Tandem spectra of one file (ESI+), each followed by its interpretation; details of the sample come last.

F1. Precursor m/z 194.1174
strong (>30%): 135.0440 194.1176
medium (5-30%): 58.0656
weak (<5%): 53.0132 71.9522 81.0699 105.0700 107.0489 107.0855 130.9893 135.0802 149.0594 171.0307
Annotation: Likely formula C11H16NO2 ([M]+, ion C11H16NO2+). Confidence 0.87. Retention time: 186 s.
Ranked candidates for C11H16NO2 [M]+: (4-carboxyphenyl)methyl-trimethylazanium, C[N+](C)(C)Cc1ccc(C(=O)O)cc1 (53%); (3-carboxyphenyl)methyl-trimethylazanium, C[N+](C)(C)Cc1cccc(C(=O)O)c1 (6%); not listed (41%)
Peaks: 58.0656 C3H8N+; 135.0440 C8H7O2+ (loss of C3H9N); 194.1176 C11H16NO2+ precursor

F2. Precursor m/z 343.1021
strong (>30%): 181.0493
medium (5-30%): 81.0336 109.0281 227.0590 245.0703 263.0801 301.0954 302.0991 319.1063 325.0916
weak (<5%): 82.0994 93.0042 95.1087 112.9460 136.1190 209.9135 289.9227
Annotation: [M+H-H2O]+ of C15H20O10; a weak lead is COc1cc(C(=O)OCC2OC(O)C(O)C(O)C2O)cc(OC)c1O or something close to it. A better scan would help confirm this. Confidence 0.51. Retention time: 187 s.
Ranked candidates for C15H20O10 [M+H-H2O]+: COc1cc(C(=O)OCC2OC(O)C(O)C(O)C2O)cc(OC)c1O (34%); Benzoic acid + 1O, 2MeO, O-Hex, COc1cc(C(=O)OC2OC(CO)C(O)C(O)C2O)cc(OC)c1O (5%); not listed (61%)
Peaks: 81.0336 C5H5O+; 109.0281 C6H5O2+; 181.0493 C9H9O4+; 325.0916 C15H17O8+ (loss of H2O)

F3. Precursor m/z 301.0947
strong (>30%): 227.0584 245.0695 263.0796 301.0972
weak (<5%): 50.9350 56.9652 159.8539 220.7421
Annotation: Reads as metal adduct ion. Confidence 0.64. Retention time: 188 s.

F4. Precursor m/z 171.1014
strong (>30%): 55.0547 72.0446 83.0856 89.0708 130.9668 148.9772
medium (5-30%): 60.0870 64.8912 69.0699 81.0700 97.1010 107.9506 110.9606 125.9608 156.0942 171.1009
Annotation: Ion formula C9H15O3+; adduct and structure open. Much of the strong signal is not assigned to this ion. Retention time: 195 s.

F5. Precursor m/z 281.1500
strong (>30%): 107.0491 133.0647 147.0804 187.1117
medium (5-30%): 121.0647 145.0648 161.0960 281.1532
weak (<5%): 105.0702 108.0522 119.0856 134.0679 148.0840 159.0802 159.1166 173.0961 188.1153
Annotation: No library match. Formula candidates: C14H21N2O4+, score 0.40. Small ions: 121.0647 C8H9O+, 107.0491 C7H7O+. Retention time: 198 s.

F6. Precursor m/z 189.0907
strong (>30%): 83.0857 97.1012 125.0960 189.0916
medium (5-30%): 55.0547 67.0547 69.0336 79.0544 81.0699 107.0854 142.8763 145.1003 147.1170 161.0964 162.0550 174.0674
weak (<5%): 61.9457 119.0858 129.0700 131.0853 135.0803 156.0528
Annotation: Ion formula C12H13O2+; adduct and structure open. Retention time: 187 s.

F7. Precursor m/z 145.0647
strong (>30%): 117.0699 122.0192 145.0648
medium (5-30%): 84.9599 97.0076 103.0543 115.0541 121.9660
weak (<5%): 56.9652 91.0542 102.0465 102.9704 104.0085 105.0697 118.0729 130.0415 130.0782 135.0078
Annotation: Ion formula C10H9O+; adduct and structure open. A better scan would help confirm this. Retention time: 192 s.

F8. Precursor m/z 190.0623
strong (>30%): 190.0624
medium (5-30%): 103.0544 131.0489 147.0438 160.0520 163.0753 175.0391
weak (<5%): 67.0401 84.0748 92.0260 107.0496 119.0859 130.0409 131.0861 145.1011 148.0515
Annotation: Likely calcium adduct ion: CaC5H14N2O3+. Confidence 0.51. Retention time: 193 s.

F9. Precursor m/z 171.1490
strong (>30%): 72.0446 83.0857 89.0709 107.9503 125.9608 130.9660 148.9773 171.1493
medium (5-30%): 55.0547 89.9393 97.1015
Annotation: Best ion formula, uncertain: C9H19N2O+. Confidence 0.86. Retention time: 182 s.
Peaks: 55.0547 C4H7+; 72.0446 C3H6NO+ (loss of C6H13N); 83.0857 C6H11+ (loss of C3H8N2O); 89.0709 C3H9N2O+ (loss of C6H10); 97.1015 C7H13+ (loss of C2H6N2O); 171.1493 C9H19N2O+ precursor

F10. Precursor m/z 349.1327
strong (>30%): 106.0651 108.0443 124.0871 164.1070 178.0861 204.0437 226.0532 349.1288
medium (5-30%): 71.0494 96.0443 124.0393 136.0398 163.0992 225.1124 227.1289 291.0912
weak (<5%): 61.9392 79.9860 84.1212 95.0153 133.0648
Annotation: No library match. Formula candidates: C16H21N4O3S+, score 0.75. If right, neutral C16H20N4O3S, [M+H]+. If C16H21N4O3S+: fragments: 291.0912 C13H15N4O2S+, 227.1289 C13H15N4+, 226.0532 C10H12NO3S+, 178.0861 C10H12NO2+, 164.1070 C10H14NO+, 136.0398 C7H6NO2+, 124.0871 C6H10N3+, 124.0393 C6H6NO2+, 108.0443 C6H6NO+, 106.0651 C7H8N+, 96.0443 C5H6NO+, 71.0494 C4H7O+. Retention time: 208 s.

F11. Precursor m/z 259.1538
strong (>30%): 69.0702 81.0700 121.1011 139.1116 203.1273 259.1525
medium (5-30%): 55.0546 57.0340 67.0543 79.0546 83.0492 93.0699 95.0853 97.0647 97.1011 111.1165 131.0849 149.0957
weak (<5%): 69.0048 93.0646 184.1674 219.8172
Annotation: Best ion formula, uncertain: C13H23O5+. Confidence 0.88. Retention time: 211 s.
Ranked candidates for C13H22O5 [M+H]+: 10-(oxiran-2-ylmethoxy)-10-oxodecanoic acid, O=C(O)CCCCCCCCC(=O)OCC1CO1 (22%); not listed (78%)
Peaks: 55.0546 C4H7+; 57.0340 C3H5O+; 67.0543 C5H7+; 69.0702 C5H9+; 79.0546 C6H7+; 81.0700 C6H9+; 83.0492 C5H7O+; 93.0699 C7H9+; 95.0853 C7H11+; 97.0647 C6H9O+; 97.1011 C7H13+; 111.1165 C8H15+; 121.1011 C9H13+; 131.0849 C10H11+; 139.1116 C9H15O+; 149.0957 C10H13O+; 203.1273 C10H19O4+ (loss of C3H4O); 259.1525 C13H23O5+ precursor

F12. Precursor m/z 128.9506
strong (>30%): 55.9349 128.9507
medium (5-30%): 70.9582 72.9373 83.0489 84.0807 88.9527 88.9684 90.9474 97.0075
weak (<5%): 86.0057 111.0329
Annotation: Reads as inorganic or metal-containing ion. Confidence 0.80. Retention time: 184 s.

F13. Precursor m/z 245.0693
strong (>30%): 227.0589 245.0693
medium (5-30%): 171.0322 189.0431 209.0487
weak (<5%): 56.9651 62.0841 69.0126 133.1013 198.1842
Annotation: Reads as metal adduct ion. Confidence 0.92. Retention time: 195 s.

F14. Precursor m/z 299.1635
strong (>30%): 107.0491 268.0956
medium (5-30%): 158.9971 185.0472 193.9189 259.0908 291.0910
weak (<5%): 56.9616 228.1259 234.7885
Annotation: Best ion formula, uncertain: C19H23O3+. Confidence 0.60. Retention time: 199 s.
Peaks: 107.0491 C7H7O+

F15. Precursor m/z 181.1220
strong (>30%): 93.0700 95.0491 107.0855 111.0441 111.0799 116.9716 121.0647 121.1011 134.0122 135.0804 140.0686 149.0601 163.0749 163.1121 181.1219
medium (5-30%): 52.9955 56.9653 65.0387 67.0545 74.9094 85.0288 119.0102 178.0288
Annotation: Likely formula C11H16O2 ([M+H]+, ion C11H17O2+). Confidence 0.81. Retention time: 213 s.
Ranked candidates for C11H16O2 [M+H]+: Dihydroactinidiolide, CC1(C)CCCC2(C)OC(=O)C=C12 (23%); 2-methyl-1-propan-2-ylcyclohexa-2,5-diene-1-carboxylic acid, CC1=CCC=CC1(C(=O)O)C(C)C (4%); not listed (73%)
Peaks: 65.0387 C5H5+; 67.0545 C5H7+; 85.0288 C4H5O2+ (loss of C7H12); 93.0700 C7H9+ (loss of C4H8O2); 95.0491 C6H7O+ (loss of C5H10O); 107.0855 C8H11+ (loss of C3H6O2); 111.0441 C6H7O2+ (loss of C5H10); 111.0799 C7H11O+ (loss of C4H6O); 121.0647 C8H9O+ (loss of C3H8O); 121.1011 C9H13+ (loss of C2H4O2); 135.0804 C9H11O+ (loss of C2H6O); 163.1121 C11H15O+ (loss of H2O); 181.1219 C11H17O2+ precursor

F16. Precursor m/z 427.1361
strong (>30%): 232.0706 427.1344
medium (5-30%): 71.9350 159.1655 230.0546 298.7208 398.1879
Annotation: Best ion formula, uncertain: C21H24NaO8+. Confidence 0.71. Retention time: 213 s.
Peaks: 230.0546 C11H11NaO4+•; 232.0706 C11H13NaO4+•; 427.1344 C21H24NaO8+ precursor

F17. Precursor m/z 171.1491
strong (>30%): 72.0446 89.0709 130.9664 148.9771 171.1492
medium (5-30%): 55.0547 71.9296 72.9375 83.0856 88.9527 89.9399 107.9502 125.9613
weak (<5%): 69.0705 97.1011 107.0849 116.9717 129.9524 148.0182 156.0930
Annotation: Best ion formula, uncertain: C9H19N2O+. Much of the strong signal is not assigned to this ion. Retention time: 214 s.

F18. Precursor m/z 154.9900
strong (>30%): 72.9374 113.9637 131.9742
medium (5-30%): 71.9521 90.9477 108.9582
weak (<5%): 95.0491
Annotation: Reads as inorganic or metal-containing ion. Confidence 0.80. Retention time: 212 s.

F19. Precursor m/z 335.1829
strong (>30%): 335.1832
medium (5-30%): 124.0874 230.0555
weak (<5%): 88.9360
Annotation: Best ion formula, uncertain: C17H28NaO5+. A better scan would help confirm this. Retention time: 192 s.

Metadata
Organism or sample type: Homo sapiens
MS platform: Q Exactive
Material: stool
Treatment: baseline (normal sleep)
Method: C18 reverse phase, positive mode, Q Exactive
Time: visit 1
Extract: ethanol-water (9:1)
Title: ONR Primary - Stool
